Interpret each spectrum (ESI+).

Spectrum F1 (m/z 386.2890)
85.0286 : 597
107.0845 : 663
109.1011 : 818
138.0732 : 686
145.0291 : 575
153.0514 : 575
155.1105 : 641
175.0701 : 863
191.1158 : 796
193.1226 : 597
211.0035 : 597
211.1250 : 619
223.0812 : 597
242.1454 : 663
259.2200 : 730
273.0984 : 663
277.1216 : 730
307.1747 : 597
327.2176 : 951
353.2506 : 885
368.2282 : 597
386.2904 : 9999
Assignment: Losses from the precursor: C3H9N to 327.2176. Ion formula probably C21H40NO5+. Another ion of the same compound would help confirm this. RT = 282 s

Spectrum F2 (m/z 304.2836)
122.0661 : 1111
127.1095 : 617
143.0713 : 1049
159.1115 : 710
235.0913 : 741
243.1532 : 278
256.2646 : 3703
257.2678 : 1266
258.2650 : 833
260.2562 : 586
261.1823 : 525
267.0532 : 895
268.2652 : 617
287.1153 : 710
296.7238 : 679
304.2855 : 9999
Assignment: Losses from the precursor: 2 H2O to 268.2652. Ion formula probably C17H38NO3+. A better scan would help confirm this. RT = 302 s

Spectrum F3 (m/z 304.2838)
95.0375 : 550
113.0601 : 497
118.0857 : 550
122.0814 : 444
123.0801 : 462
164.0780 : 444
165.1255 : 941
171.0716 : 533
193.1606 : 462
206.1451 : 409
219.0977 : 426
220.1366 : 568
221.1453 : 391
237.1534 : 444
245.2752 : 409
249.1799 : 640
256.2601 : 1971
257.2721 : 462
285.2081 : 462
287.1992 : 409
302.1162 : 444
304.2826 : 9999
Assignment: Ion formula probably C17H38NO3+. A better scan would help confirm this. RT = 301 s

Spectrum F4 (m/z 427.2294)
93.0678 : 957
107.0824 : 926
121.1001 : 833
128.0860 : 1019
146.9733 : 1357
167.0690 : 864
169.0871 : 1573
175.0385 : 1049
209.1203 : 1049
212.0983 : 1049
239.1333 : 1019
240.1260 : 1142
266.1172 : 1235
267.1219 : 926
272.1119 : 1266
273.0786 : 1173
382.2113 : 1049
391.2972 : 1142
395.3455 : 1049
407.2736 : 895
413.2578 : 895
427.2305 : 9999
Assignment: Ion formula C20H36NaO8+; adduct and structure open. Another ion of the same compound would help confirm this. Some main peaks are unassigned, so the spectrum may be mixed. RT = 249 s

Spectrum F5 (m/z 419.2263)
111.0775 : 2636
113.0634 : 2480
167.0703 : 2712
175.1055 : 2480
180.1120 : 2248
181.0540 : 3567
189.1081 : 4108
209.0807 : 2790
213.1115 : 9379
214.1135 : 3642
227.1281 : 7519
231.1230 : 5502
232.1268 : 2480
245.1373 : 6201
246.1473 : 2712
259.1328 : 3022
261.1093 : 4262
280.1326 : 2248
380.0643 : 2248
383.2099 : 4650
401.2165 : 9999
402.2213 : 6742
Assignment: Losses from the precursor: H2O to 401.2165. Ion formula probably C20H35O9+. RT = 246 s

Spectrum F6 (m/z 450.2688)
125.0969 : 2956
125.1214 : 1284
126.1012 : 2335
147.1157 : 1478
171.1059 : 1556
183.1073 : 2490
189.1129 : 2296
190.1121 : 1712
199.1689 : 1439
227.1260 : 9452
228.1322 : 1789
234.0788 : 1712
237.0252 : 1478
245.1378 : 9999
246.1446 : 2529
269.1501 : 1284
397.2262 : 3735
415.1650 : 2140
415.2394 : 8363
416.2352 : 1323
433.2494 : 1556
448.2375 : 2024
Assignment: Ion formula probably C21H40NO9+. RT = 257 s

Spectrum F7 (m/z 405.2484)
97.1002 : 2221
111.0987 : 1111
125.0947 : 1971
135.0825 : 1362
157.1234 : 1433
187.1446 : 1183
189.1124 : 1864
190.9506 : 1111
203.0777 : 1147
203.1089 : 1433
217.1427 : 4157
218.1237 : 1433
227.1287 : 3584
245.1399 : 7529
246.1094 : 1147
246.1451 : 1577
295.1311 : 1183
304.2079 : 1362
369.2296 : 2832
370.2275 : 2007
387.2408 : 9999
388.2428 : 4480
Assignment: Losses from the precursor: H2O to 387.2408, 2 H2O to 369.2296. Ion formula probably C20H37O8+. RT = 250 s

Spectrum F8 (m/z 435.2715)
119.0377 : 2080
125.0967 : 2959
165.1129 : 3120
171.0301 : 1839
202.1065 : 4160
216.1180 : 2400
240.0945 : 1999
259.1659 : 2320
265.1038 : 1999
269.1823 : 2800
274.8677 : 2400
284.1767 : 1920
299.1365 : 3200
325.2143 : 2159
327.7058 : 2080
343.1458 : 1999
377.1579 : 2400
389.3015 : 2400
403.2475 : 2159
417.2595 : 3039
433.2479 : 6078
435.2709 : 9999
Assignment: Losses from the precursor: H2O to 417.2595, CH4O to 403.2475. Fragments: 417.2595 C23H38NaO5+, 259.1659 C15H24NaO2+, 165.1129 C7H17O4+, 125.0967 C8H13O+. Ion formula probably C23H40NaO6+. RT = 255 s

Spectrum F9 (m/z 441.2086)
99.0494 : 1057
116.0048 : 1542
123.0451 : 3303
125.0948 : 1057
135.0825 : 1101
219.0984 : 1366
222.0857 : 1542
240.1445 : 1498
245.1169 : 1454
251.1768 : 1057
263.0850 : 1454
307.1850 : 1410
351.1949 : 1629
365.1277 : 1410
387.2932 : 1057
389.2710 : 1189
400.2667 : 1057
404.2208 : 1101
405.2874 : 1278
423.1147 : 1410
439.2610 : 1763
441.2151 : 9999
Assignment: Ion formula C20H34NaO9+; adduct and structure open. Another ion of the same compound would help confirm this. RT = 248 s

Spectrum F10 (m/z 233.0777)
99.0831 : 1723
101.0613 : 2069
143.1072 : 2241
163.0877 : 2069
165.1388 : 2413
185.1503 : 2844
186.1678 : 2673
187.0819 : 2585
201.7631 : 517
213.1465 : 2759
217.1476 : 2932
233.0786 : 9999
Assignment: Ion formula probably C11H14NaO4+. A better scan would help confirm this. Some main peaks are unassigned, so the spectrum may be mixed. RT = 250 s

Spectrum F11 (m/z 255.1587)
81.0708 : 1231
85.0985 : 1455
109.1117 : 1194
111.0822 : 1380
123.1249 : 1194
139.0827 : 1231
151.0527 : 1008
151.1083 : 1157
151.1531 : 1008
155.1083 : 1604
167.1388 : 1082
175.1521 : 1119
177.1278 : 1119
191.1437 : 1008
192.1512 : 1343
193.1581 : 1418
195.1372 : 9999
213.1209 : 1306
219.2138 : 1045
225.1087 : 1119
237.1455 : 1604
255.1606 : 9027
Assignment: Losses from the precursor: C2H4O2 to 195.1372, CH2O2 + H2O to 191.1437. Ion formula probably C14H23O4+. A better scan would help confirm this. RT = 268 s

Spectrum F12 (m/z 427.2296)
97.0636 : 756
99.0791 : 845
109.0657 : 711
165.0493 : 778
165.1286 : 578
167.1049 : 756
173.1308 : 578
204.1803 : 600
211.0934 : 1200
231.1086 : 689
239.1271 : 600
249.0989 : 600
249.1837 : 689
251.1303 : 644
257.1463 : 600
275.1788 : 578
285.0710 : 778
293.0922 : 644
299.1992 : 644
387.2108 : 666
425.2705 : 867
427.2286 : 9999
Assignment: Ion formula C20H36NaO8+; adduct and structure open. Another ion of the same compound would help confirm this. RT = 250 s

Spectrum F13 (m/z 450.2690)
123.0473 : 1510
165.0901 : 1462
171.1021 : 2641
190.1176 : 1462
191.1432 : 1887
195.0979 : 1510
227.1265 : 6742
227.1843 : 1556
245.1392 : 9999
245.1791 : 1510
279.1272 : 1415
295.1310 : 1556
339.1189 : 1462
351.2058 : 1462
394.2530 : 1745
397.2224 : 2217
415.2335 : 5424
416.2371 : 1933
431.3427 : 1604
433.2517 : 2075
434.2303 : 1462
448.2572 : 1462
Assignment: Losses from the precursor: H2O + NH3 to 415.2335. Ion formula probably C21H40NO9+. RT = 258 s

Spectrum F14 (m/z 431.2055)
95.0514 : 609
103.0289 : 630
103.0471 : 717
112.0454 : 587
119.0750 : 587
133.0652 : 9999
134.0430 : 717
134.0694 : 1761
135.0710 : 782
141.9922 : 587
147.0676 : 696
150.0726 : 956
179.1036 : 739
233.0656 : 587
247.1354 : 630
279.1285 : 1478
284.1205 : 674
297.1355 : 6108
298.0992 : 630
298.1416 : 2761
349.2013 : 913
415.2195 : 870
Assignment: Ion formula probably C24H31O7+. A better scan would help confirm this. RT = 298 s

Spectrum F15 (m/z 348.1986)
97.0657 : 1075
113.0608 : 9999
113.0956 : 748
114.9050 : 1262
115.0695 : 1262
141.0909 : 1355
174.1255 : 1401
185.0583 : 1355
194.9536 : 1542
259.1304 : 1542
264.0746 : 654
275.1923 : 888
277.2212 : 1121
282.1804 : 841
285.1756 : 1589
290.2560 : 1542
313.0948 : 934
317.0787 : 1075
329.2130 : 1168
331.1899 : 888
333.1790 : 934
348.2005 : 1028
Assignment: Ion C16H30NO7+, likely [M+NH4]+ of C16H26O7; structure open. A better scan would help confirm this. RT = 275 s.
Ranked candidates for C16H26O7 [M+NH4]+: Tetraethylene glycol dimethacrylate, C=C(C)C(=O)OCCOCCOCCOCCOC(=O)C(=C)C, p=0.37; other, p=0.63

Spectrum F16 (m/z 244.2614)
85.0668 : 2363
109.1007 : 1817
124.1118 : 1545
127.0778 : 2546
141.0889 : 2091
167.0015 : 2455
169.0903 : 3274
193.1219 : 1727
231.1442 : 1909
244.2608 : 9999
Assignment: Ion formula probably C15H34NO+. A better scan would help confirm this. RT = 301 s

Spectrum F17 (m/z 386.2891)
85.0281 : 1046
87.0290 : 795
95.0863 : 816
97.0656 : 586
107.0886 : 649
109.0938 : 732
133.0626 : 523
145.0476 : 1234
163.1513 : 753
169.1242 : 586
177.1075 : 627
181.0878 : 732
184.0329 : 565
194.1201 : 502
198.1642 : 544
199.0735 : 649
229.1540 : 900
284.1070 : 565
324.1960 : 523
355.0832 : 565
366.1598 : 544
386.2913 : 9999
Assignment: Ion formula probably C21H40NO5+. Another ion of the same compound would help confirm this. RT = 283 s

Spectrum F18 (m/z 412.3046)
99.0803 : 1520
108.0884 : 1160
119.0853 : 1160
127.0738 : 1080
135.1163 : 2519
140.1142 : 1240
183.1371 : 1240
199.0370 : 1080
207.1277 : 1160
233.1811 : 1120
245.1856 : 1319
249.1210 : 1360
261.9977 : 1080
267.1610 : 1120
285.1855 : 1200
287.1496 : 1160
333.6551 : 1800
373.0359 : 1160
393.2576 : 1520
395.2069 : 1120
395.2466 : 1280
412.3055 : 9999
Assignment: Ion formula probably C23H42NO5+. A better scan would help confirm this. RT = 281 s

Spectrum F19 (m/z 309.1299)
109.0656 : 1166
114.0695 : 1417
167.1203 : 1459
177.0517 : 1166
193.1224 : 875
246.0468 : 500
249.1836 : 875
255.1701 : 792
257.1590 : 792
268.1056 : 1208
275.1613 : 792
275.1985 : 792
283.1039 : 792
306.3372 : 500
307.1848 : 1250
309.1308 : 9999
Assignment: Ion formula probably C14H22NaO6+. Another ion of the same compound would help confirm this. RT = 276 s

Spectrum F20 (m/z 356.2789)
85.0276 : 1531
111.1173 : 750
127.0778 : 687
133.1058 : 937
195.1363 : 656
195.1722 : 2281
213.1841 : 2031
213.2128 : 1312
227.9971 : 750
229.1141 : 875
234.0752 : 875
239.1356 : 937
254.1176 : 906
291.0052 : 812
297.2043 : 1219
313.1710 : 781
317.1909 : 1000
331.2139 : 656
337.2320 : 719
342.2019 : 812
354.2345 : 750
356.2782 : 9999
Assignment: Losses from the precursor: C3H9N to 297.2043. Fragments: 213.1841 C13H25O2+, 195.1722 C13H23O+. Ion formula probably C20H38NO4+. RT = 301 s

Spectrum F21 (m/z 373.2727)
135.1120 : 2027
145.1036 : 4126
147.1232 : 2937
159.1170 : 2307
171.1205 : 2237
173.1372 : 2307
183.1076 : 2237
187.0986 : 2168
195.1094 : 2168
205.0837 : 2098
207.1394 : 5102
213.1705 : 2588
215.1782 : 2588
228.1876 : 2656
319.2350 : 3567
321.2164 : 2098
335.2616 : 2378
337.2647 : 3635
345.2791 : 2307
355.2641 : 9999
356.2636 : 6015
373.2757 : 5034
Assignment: Losses from the precursor: H2O to 355.2641, CO to 345.2791. Fragments: 355.2641 C24H35O2+, 207.1394 C13H19O2+. Ion formula probably C24H37O3+. Some main peaks are unassigned, so the spectrum may be mixed. RT = 267 s

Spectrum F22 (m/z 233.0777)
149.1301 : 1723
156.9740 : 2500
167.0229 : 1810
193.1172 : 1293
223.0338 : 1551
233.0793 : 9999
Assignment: Ion formula probably C11H14NaO4+. A better scan would help confirm this. RT = 294 s

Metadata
Source given for the study: Homo sapiens
Acquired on: maXis
Time: Week 11
Material: shirt swab
Method: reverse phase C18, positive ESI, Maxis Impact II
Dataset: Lululemon clothes study
